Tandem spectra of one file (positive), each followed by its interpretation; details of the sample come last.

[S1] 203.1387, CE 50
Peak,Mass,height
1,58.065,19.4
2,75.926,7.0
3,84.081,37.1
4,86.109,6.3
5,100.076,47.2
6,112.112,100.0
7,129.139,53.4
[M+H]+ of C9H18N2O3; best candidate, uncertain: N-Acetylisoputreanine, CC(=O)NCCCNCCCC(=O)O. Likely class: Carboxylic acids and derivatives. Confidence 0.56. The spectrum may be mixed. RT 7.2 min.
Structure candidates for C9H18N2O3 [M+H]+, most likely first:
- N-Acetylisoputreanine, CC(=O)NCCCNCCCC(=O)O: 0.56
- something else: 0.44
Peak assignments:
- 129.139 C7H17N2+ (C2H2O3 lost)
- 112.112 C7H14N+ (C2H5NO3 lost)
- 100.076 C5H10NO+ (C4H9NO2 lost)
- 84.081 C5H10N+ (C4H9NO3 lost)
- 58.065 C3H8N+ (C6H11NO3 lost)

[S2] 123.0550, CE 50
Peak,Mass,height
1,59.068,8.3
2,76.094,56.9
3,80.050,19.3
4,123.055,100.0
Best ion formula, uncertain: C6H7N2O+. RT 7.2 min.

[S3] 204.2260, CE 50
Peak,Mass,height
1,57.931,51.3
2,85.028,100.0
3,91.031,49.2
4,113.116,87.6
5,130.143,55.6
Ion formula C10H27N4+; adduct and structure open. The selected precursor is its M+1 isotope peak. The spectrum may be mixed. RT 7.2 min.

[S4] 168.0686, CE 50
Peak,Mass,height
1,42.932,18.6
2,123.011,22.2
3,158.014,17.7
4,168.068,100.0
Ion formula C5H14NO3S+; adduct and structure open. A better scan would help confirm this. RT 7.2 min.

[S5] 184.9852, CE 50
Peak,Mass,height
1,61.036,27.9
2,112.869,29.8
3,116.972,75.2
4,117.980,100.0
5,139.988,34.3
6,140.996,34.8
Reads as inorganic or metal-containing ion. Confidence 0.80. RT 7.2 min.

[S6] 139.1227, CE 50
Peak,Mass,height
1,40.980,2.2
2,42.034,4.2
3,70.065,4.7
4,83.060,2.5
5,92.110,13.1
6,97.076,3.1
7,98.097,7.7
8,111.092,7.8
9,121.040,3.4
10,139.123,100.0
Ion formula C8H15N2+; adduct and structure open. Confidence 1.00. RT 7.2 min.
Peak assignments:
- 139.123 C8H15N2+ precursor
- 111.092 C6H11N2+ (C2H4 lost)
- 98.097 C6H12N+ (C2H3N lost)
- 97.076 C5H9N2+ (C3H6 lost)
- 83.060 C4H7N2+ (C4H8 lost)
- 70.065 C4H8N+ (C4H7N lost)
- 42.034 C2H4N+ (C6H11N lost)

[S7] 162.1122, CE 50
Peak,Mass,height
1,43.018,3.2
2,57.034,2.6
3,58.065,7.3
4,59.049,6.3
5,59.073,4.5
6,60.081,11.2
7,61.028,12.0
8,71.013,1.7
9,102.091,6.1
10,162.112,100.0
[M]+ of C7H16NO3; best candidate, uncertain: (2-hydroxy-3-methoxy-3-oxopropyl)-trimethylazanium, COC(=O)C(O)C[N+](C)(C)C. Likely class: Organonitrogen compounds. Confidence 0.56. RT 7.2 min.
Structure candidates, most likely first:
- (2-hydroxy-3-methoxy-3-oxopropyl)-trimethylazanium, COC(=O)C(O)C[N+](C)(C)C as [M]+: 0.56
- (2-carboxy-2-methoxyethyl)-trimethylazanium, COC(C[N+](C)(C)C)C(=O)[O-] as [M]+: 0.19
- Carnitine, C[N+](C)(C)CC(O)CC(=O)O as [M]+: 0.05
- something else: 0.20
Peak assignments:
- 162.112 C7H16NO3+ precursor
- 102.091 C5H12NO+ (C2H4O2 lost)
- 71.013 C3H3O2+ (C4H13NO lost)
- 61.028 C2H5O2+ (C5H11NO lost)
- 60.081 C3H10N+ (C4H6O3 lost)
- 59.049 C3H7O+ (C4H9NO2 lost)
- 58.065 C3H8N+ (C4H8O3 lost)
- 57.034 C3H5O+ (C4H11NO2 lost)
- 43.018 C2H3O+ (C5H13NO2 lost)

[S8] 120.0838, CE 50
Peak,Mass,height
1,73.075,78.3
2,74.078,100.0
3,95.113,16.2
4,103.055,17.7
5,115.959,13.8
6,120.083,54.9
Losses from the precursor: CH2O2 to 74.078. RT 7.2 min.

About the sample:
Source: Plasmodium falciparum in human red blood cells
MS platform: Thermo Orbitrap Exploris 240
Strain: PfD7-GFP
Dose: 41 µM
Material: red blood cells
Time: 12 h
Health: infected
This injection: chromatography: HILIC; Atlantis Premier BEH Z-HILIC (100 x 2.1mm, 1.7um)
Data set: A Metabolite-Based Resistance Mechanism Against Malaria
